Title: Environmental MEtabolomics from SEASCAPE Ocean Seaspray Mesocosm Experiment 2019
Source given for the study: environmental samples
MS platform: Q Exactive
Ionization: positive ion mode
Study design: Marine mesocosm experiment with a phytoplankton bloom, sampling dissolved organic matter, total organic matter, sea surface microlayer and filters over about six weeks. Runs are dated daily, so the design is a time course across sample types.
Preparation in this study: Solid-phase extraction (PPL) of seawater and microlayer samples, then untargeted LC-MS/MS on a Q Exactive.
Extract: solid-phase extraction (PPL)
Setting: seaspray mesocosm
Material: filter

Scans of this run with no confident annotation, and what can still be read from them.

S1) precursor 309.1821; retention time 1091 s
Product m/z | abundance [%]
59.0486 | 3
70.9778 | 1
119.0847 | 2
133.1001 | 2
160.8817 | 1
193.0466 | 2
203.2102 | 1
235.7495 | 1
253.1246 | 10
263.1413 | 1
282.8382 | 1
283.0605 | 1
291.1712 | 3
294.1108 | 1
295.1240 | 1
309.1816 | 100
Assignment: Ion formula C19H26NaO2+; adduct and structure open. This ion alone may not settle the call.

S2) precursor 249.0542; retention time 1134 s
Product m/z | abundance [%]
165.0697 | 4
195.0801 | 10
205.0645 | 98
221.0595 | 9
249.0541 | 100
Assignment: Tentative composition C16H9O3+. (p = 0.86).
Possible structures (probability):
naphtho[2,3-g][1]benzofuran-2,3-dione, O=C1Oc2c(ccc3cc4ccccc4cc23)C1=O as [M+H]+ (0.28)
phenaleno[1,2-b]pyran-7,10-dione, O=C1c2ccc(=O)oc2-c2cccc3cccc1c23 as [M+H]+ (0.08)
phenanthro[9,10-b]furan-2,3-dione, O=C1Oc2c(c3ccccc3c3ccccc23)C1=O as [M+H]+ (0.08)
Phenanthrene-4,5-dicarboxylate, O=C(O)c1cccc2ccc3cccc(C(=O)O)c3c12 as [M+H-H2O]+ (0.08)
other (0.48)
Fragment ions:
m/z 205.0645 C15H9O+ (CO2 lost)
m/z 221.0595 C15H9O2+ (CO lost)
m/z 249.0541 C16H9O3+ precursor

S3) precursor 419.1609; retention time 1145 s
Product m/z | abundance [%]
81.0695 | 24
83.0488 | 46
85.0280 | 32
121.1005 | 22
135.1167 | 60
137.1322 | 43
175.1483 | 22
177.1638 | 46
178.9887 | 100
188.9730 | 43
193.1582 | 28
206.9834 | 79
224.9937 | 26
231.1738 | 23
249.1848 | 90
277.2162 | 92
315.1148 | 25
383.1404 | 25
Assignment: Precursor loses 2 H2O to 383.1404. Low-mass fragments fit 137.1322 C10H17+, 135.1167 C10H15+, 121.1005 C9H13+, 85.0280 C4H5O2+, 83.0488 C5H7O+, 81.0695 C6H9+.

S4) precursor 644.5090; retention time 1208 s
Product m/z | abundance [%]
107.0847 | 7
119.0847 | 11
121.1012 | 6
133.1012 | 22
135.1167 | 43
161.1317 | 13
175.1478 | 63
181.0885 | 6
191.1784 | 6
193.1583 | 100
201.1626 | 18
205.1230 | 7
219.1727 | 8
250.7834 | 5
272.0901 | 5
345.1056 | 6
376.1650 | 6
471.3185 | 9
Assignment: Tentative composition C36H70NO8+. (p = 0.61).
Fragment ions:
m/z 107.0847 C8H11+
m/z 119.0847 C9H11+
m/z 121.1012 C9H13+
m/z 133.1012 C10H13+
m/z 135.1167 C10H15+
m/z 161.1317 C12H17+
m/z 175.1478 C13H19+
m/z 191.1784 C14H23+
m/z 193.1583 C13H21O+
m/z 201.1626 C15H21+
m/z 205.1230 C13H17O2+

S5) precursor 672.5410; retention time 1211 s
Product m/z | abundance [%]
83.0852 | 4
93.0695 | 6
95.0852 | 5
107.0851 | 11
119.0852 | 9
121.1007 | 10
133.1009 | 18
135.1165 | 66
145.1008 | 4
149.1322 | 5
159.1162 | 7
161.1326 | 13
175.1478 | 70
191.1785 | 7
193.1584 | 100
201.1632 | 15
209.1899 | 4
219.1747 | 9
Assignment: Ranked ion formulas (unconfirmed): C38H74NO8+ (97% of fragment height). The first would be C38H73NO8 as [M+H]+. Under C38H74NO8+: main product ions: 219.1747 C15H23O+, 201.1632 C15H21+, 193.1584 C13H21O+, 191.1785 C14H23+, 175.1478 C13H19+, 161.1326 C12H17+, 159.1162 C12H15+, 149.1322 C11H17+, 145.1008 C11H13+, 135.1165 C10H15+, 133.1009 C10H13+, 121.1007 C9H13+, 119.0852 C9H11+, 107.0851 C8H11+, 95.0852 C7H11+, 93.0695 C7H9+, 83.0852 C6H11+.

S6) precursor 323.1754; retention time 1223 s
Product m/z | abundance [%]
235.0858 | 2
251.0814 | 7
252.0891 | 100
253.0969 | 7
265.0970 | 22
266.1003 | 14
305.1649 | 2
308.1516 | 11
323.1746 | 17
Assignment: Tentatively 1-(methylamino)-4-(pentylamino)anthracene-9,10-dione, CCCCCNc1ccc(NC)c2c1C(=O)c1ccccc1C2=O or a related isomer (C20H22N2O2, [M+H]+). Likely class: Anthracenes. (p = 0.52).
Possible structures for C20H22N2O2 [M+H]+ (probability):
1-(methylamino)-4-(pentylamino)anthracene-9,10-dione, CCCCCNc1ccc(NC)c2c1C(=O)c1ccccc1C2=O (0.13)
other (0.87)
Fragment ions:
m/z 251.0814 C15H11N2O2+ (C5H12 lost)
m/z 252.0891 C15H12N2O2+•
m/z 253.0969 C15H13N2O2+ (C5H10 lost)
m/z 265.0970 C16H13N2O2+ (C4H10 lost)
m/z 308.1516 C19H20N2O2+•
m/z 323.1746 C20H23N2O2+ precursor

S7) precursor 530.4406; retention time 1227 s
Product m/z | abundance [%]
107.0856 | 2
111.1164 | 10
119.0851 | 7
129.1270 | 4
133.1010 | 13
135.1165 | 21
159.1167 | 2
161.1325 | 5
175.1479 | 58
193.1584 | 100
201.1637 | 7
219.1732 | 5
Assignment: Tentative composition C30H60NO6+. (p = 0.51).
Fragment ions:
m/z 111.1164 C8H15+
m/z 119.0851 C9H11+
m/z 129.1270 C8H17O+
m/z 133.1010 C10H13+
m/z 135.1165 C10H15+
m/z 161.1325 C12H17+
m/z 175.1479 C13H19+
m/z 193.1584 C13H21O+
m/z 201.1637 C15H21+
m/z 219.1732 C15H23O+

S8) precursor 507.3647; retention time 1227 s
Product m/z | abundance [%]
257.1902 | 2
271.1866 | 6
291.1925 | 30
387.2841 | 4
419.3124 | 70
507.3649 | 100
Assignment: Not annotated.

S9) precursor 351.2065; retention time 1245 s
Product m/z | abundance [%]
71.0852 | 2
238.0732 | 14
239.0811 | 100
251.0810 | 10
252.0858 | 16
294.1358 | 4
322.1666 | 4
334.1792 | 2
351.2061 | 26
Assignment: [M+H]+ of C22H26N2O2; probably 1,4-Bis(butylamino)anthracene-9,10-dione, CCCCNc1ccc(NCCCC)c2c1C(=O)c1ccccc1C2=O or a near isomer. (p = 0.82).
Possible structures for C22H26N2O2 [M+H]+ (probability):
1,4-Bis(butylamino)anthracene-9,10-dione, CCCCNc1ccc(NCCCC)c2c1C(=O)c1ccccc1C2=O (0.17)
1-amino-4-(octylamino)anthracene-9,10-dione, CCCCCCCCNc1ccc(N)c2c1C(=O)c1ccccc1C2=O (0.16)
other (0.67)
Fragment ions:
m/z 238.0732 C14H10N2O2+•
m/z 239.0811 C14H11N2O2+
m/z 251.0810 C15H11N2O2+
m/z 351.2061 C22H27N2O2+ precursor

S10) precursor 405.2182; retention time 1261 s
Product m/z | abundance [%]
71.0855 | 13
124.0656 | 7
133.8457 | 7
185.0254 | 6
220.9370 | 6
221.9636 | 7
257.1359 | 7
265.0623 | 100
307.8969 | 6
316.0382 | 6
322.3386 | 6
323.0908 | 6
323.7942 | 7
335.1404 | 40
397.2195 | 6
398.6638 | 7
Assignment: Likely formula C23H33O4P ([M+H]+, ion C23H34O4P+). This scan alone may not settle the call. (p = 0.81).
Possible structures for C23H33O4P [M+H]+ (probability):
CCC(C)(C)c1ccc(OP(=O)(OC)Oc2ccc(C(C)(C)CC)cc2)cc1 (in silico) (0.12)
other (0.88)
Fragment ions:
m/z 71.0855 C5H11+
m/z 265.0623 C13H14O4P+
m/z 335.1404 C18H24O4P+ (C5H10 lost)

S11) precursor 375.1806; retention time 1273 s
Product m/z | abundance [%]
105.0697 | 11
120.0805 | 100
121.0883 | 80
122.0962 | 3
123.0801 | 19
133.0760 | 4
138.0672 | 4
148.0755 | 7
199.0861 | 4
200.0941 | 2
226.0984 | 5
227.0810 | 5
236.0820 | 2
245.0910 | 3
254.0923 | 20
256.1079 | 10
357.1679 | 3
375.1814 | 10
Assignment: Likely formula C22H22N4O2 ([M+H]+, ion C22H23N4O2+). (p = 0.95).
Possible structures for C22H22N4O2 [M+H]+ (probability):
4,6-bis[(2,4-dimethylphenyl)diazenyl]benzene-1,3-diol, Cc1ccc(N=Nc2cc(N=Nc3ccc(C)cc3C)c(O)cc2O)c(C)c1 (0.10)
Cc1ccc(NN=c2ccc(=O)c(=NNc3ccc(C)cc3C)c2=O)c(C)c1 (0.10)
other (0.80)
Fragment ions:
m/z 105.0697 C8H9+
m/z 120.0805 C8H10N+
m/z 121.0883 C8H11N+•
m/z 123.0801 C8H11O+
m/z 148.0755 C9H10NO+
m/z 227.0810 C13H11N2O2+
m/z 254.0923 C14H12N3O2+
m/z 256.1079 C14H14N3O2+
m/z 375.1814 C22H23N4O2+ precursor

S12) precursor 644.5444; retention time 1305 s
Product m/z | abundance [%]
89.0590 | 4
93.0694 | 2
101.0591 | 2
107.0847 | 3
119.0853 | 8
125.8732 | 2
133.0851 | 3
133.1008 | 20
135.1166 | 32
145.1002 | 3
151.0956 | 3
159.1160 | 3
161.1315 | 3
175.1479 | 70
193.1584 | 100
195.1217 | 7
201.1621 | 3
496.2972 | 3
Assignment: Ranked ion formulas (unconfirmed): C37H74NO7+ (77% of fragment height). Under C37H74NO7+: main product ions: 195.1217 C8H19O5+, 193.1584 C13H21O+, 175.1479 C13H19+, 135.1166 C10H15+, 133.1008 C10H13+, 119.0853 C9H11+.

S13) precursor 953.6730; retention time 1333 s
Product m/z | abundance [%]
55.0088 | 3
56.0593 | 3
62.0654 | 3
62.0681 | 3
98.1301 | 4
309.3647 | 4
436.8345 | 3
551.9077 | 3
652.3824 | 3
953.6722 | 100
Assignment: Tentative composition C48H98NaO16+. This ion alone may not settle the call.

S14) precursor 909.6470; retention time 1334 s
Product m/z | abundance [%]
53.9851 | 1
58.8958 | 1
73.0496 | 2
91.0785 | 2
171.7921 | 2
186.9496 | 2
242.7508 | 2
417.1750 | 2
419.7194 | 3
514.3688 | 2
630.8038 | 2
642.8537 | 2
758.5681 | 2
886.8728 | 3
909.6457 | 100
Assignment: Tentative composition C46H94NaO15+. This ion alone may not settle the call.

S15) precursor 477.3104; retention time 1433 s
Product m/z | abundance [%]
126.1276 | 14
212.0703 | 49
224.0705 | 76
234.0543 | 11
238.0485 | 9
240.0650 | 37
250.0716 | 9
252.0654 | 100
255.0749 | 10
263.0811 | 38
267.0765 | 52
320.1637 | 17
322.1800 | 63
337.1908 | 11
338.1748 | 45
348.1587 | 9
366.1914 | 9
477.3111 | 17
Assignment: Low-mass fragments fit 126.1276 C8H16N+.
